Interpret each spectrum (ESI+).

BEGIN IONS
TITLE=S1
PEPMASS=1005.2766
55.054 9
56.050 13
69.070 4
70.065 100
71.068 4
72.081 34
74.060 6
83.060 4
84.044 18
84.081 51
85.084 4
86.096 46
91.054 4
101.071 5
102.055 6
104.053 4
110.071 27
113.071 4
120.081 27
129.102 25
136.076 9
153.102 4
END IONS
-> By mass alone: 136.076 C8H10NO+, 129.102 C6H13N2O+, 120.081 C8H10N+, 110.071 C5H8N3+, 102.055 C4H8NO2+, 86.096 C5H12N+, 84.081 C5H10N+, 84.044 C4H6NO+, 74.060 C3H8NO+, 72.081 C4H10N+, 70.065 C4H8N+, 56.050 C3H6N+, 55.054 C4H7+. Often a marker: 120.081 (phenylalanine immonium), 110.071 (histidine immonium), 86.096 (leucine or isoleucine immonium); isomers are possible. Formula: undetermined. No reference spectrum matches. RT = 5.2 min

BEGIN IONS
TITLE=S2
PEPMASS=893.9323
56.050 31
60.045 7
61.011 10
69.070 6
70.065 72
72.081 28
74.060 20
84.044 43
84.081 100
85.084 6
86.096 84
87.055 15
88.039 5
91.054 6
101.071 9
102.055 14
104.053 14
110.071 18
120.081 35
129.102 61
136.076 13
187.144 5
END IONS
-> By mass alone: 136.076 C8H10NO+, 129.102 C6H13N2O+, 120.081 C8H10N+, 110.071 C5H8N3+, 102.055 C4H8NO2+, 101.071 C4H9N2O+, 91.054 C7H7+, 87.055 C3H7N2O+, 86.096 C5H12N+, 84.081 C5H10N+, 84.044 C4H6NO+, 74.060 C3H8NO+, 72.081 C4H10N+, 70.065 C4H8N+, 69.070 C5H9+, 60.045 C2H6NO+, 56.050 C3H6N+. Often a marker: 120.081 (phenylalanine immonium), 110.071 (histidine immonium), 86.096 (leucine or isoleucine immonium); isomers are possible. Formula: undetermined. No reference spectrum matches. RT = 5.2 min

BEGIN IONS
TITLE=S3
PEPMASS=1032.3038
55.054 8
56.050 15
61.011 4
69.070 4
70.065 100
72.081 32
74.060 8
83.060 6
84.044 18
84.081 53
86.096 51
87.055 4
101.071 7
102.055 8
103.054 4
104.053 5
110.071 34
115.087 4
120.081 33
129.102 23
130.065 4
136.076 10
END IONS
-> By mass alone: 136.076 C8H10NO+, 129.102 C6H13N2O+, 120.081 C8H10N+, 110.071 C5H8N3+, 102.055 C4H8NO2+, 101.071 C4H9N2O+, 86.096 C5H12N+, 84.081 C5H10N+, 84.044 C4H6NO+, 83.060 C4H7N2+, 74.060 C3H8NO+, 72.081 C4H10N+, 70.065 C4H8N+, 56.050 C3H6N+, 55.054 C4H7+. Often a marker: 120.081 (phenylalanine immonium), 110.071 (histidine immonium), 86.096 (leucine or isoleucine immonium); isomers are possible. Formula: undetermined. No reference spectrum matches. RT = 5.2 min

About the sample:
Organism: Mus musculus
MS platform: Q Exactive
Study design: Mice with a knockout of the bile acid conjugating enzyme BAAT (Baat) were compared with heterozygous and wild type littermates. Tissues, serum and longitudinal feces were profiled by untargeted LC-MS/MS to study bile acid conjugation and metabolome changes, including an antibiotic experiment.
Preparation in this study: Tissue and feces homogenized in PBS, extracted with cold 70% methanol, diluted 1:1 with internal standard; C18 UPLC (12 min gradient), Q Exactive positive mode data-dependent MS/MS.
Extract: 70% methanol
Genotype: Baat knockout
Material: feces
Dataset: BAAT knockout mouse metabolome
